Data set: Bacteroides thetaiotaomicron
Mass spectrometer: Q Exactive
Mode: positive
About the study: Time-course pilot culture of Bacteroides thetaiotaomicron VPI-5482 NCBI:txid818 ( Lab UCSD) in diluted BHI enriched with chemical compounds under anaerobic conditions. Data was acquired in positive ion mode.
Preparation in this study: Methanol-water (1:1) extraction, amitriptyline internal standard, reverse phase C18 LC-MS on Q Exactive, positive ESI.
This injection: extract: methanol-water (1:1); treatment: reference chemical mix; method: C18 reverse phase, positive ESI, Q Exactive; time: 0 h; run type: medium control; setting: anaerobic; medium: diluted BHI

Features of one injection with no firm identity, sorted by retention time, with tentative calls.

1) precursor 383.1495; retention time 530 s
Very strong: [159.044 [C10H7O2+],177.055 [C10H9O3+]]
Strong: [137.060 [C8H9O2+],145.028 [C9H5O2+],191.070 [C11H11O3+],259.097 [C15H15O4+],285.112 [C17H17O4+ loss of C5H6O2]]
Medium: [131.049 [C9H7O+],151.039 [C8H7O3+],151.075 [C9H11O2+],161.060 [C10H9O2+],175.076 [C11H11O2+],189.091 [C12H13O2+],219.065 [C12H11O4+],253.085,383.150 [C22H23O6+ (precursor)]]
Weak: [103.054,163.076,191.106,221.058,227.070,231.102,233.081,299.129]
Interpretation: [M+H]+ of C22H22O6; a weak lead is COc1cc(C=CC(=O)CC(=O)C=Cc2ccc(OC)c(OC)c2)ccc1O or something close to it. Confidence 0.52.
Structure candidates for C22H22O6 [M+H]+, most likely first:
COc1cc(C=CC(=O)CC(=O)C=Cc2ccc(OC)c(OC)c2)ccc1O 0.19
COc1cc(C=CC(=O)CC(=O)C=Cc2cc(C)c(O)c(OC)c2)ccc1O 0.17
1,8-bis(4-hydroxy-3-methoxyphenyl)octa-1,6-diene-3,5-dione, COc1cc(C=CC(=O)CC(=O)C=CCc2ccc(O)c(OC)c2)ccc1O 0.10
COC1=CC(C=CC(=O)C=C(O)C=Cc2ccc(O)c(OC)c2)=CCC=C1O 0.05
COc1cc(C=CC(=O)CC(=O)C(C)=Cc2ccc(O)c(OC)c2)ccc1O (in silico) 0.03
something else 0.46

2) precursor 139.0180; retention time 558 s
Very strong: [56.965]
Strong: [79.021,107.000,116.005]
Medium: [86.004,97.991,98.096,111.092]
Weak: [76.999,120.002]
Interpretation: Likely calcium adduct ion: CaC4H7N2O+. Confidence 0.92.

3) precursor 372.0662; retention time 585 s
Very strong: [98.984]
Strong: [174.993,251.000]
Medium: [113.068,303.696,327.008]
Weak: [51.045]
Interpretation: Formula candidates: C15H19NO6PS+ (78% of fragment height).

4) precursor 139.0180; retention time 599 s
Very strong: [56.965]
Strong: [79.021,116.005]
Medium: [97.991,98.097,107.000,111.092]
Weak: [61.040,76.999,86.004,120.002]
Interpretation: Likely calcium adduct ion: CaC4H7N2O+. Confidence 0.92.

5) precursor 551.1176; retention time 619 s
Very strong: [149.023 [C8H5O3+ (*C(=O)c1ccc(C(=O)O)cc1)],193.050 [C10H9O4+ (*CCOC(=O)c1ccc(C(=O)O)cc1)]]
Medium: [385.093 [C20H17O8+ (*CCOC(=O)c1ccc(C(=O)OCCOC(=O)c2ccc(C(=O)O)cc2)cc1)]]
Weak: [152.039,155.084,183.222,341.070]
Interpretation: [M+H]+ of C28H22O12, probably O=C(O)c1ccc(C(=O)OCCOC(=O)c2ccc(C(=O)OCCOC(=O)c3ccc(C(=O)O)cc3)cc2)cc1. Confidence 0.74.
Structure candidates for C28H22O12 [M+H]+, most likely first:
O=C(O)c1ccc(C(=O)OCCOC(=O)c2ccc(C(=O)OCCOC(=O)c3ccc(C(=O)O)cc3)cc2)cc1 0.74
something else 0.26

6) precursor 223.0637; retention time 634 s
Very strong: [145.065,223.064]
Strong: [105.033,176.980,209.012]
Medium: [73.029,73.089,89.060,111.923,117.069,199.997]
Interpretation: Fragments with one fitting formula: 89.060 C4H9O2+, 73.029 C3H5O2+.

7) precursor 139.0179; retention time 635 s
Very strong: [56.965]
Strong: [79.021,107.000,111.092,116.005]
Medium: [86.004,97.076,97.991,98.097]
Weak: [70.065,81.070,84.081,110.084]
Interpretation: Likely calcium adduct ion: CaC4H7N2O+. Confidence 0.92.

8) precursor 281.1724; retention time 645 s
Very strong: [281.172 [C14H26NaO4+ (precursor)]]
Medium: [55.055 [C4H7+],69.070 [C5H9+],81.070 [C6H9+],83.086 [C6H11+],89.081,93.070 [C7H9+],95.086 [C7H11+],97.101 [C7H13+],105.069 [C8H9+],109.102 [C8H13+],113.059 [C6H9O2+],147.116 [C11H15+],201.836]
Interpretation: [M+Na]+ of C14H26O4; probably Mono(2-ethylhexyl) adipate, CCCCC(CC)COC(=O)CCCCC(=O)O or a near isomer. Likely class: Fatty Acyls. Another ion of the same compound would help confirm this. Confidence 0.77.

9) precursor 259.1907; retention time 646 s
Very strong: [101.060 [C5H9O2+],111.044 [C6H7O2+],129.055 [C6H9O3+],147.065 [C6H11O4+]]
Strong: [57.070 [C4H9+],71.086 [C5H11+]]
Medium: [55.055 [C4H7+],83.049 [C5H7O+]]
Interpretation: [M+H]+ of C14H26O4; probably Mono(2-ethylhexyl) adipate, CCCCC(CC)COC(=O)CCCCC(=O)O or a near isomer. Confidence 0.83.
Structure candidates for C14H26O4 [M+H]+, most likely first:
Mono(2-ethylhexyl) adipate, CCCCC(CC)COC(=O)CCCCC(=O)O 0.40
Diisobutyl adipate, CC(C)COC(=O)CCCCC(=O)OCC(C)C 0.04
something else 0.56

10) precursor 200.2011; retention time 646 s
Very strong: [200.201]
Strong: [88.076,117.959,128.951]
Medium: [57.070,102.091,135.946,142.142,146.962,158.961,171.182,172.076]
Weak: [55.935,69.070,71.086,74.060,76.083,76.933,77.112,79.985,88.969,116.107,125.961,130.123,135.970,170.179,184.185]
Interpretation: Composition C12H26NO+; not identified further.

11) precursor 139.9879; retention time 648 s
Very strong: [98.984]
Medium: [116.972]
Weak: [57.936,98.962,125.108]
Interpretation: Likely inorganic or metal-containing ion. Confidence 0.80.

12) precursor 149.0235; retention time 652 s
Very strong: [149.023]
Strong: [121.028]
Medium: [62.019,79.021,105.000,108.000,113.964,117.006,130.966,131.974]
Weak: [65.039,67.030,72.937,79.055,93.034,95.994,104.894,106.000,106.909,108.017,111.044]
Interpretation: Composition C8H5O3+; not identified further. A better scan would help confirm this.

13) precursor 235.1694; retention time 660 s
Very strong: [235.169 [C15H23O2+ (precursor)]]
Strong: [57.070 [C4H9+ (*C(C)(C)C)],179.107 [C11H15O2+ (*c1cc(C=O)cc(C(C)(C)C)c1O)]]
Weak: [58.050,89.959,123.043 [C7H7O2+],125.121,170.955,177.092,193.930,219.137]
Interpretation: [M+H]+ of C15H22O2, probably 3,5-Ditert-butyl-4-hydroxybenzaldehyde, CC(C)(C)c1cc(C=O)cc(C(C)(C)C)c1O. Confidence 0.88.
Structure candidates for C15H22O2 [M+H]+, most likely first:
3,5-Ditert-butyl-4-hydroxybenzaldehyde, CC(C)(C)c1cc(C=O)cc(C(C)(C)C)c1O 0.88
3,5-Di-tert-butylsalicylaldehyde, CC(C)(C)c1cc(C=O)c(O)c(C(C)(C)C)c1 0.06
something else 0.06

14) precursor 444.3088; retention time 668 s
Very strong: [199.073 [C6H16O5P+],299.162 [C12H28O6P+]]
Strong: [55.055 [C4H7+],57.070 [C4H9+],83.086 [C6H11+],101.096 [C6H13O+],143.010 [C2H8O5P+],399.251 [C18H40O7P+ loss of C2H7N]]
Medium: [59.050 [C3H7O+],91.887,98.984 [H4O4P+],99.090,110.941,225.087,246.773,315.945]
Weak: [71.962]
Interpretation: Ion C20H47NO7P+, likely [M+NH4]+ of C20H43O7P; structure open. Likely class: Organic phosphoric acids and derivatives. Confidence 0.88.

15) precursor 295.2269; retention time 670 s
Very strong: [71.086 [C5H11+],93.070 [C7H9+],99.080 [C6H11O+],277.216 [C18H29O2+ loss of H2O]]
Strong: [67.055 [C5H7+],69.070 [C5H9+],79.054 [C6H7+],81.070 [C6H9+],83.086 [C6H11+],91.054 [C7H7+],95.086 [C7H11+],105.070 [C8H9+],107.086 [C8H11+],119.085 [C9H11+],121.101 [C9H13+],133.101 [C10H13+],135.117 [C10H15+],147.117 [C11H15+],149.132 [C11H17+],151.112 [C10H15O+],161.132 [C12H17+],163.112 [C11H15O+],179.143 [C12H19O+]]
Medium: [55.055 [C4H7+],57.070 [C4H9+],83.049 [C5H7O+],109.101 [C8H13+],129.070 [C10H9+],131.085 [C10H11+],143.086 [C11H11+],163.148 [C12H19+],171.117,173.133,185.133,241.194 [C18H25+ loss of 3 H2O],259.206 [C18H27O+ loss of 2 H2O]]
Interpretation: Ion C18H31O3+, likely [M+H]+ of C18H30O3; structure open. Confidence 0.95.

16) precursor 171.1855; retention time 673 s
Very strong: [100.112 [C6H14N+ loss of C4H9N]]
Strong: [142.147]
Medium: [72.081 [C4H10N+ loss of C6H13N],84.044,86.097 [C5H12N+ loss of C5H11N],113.107 [C6H13N2+ loss of C4H10],130.050,171.186 [C10H23N2+ (precursor)]]
Weak: [128.143]
Interpretation: Ion C10H23N2+, likely [M+H]+ of C10H22N2; structure open. Confidence 0.81.
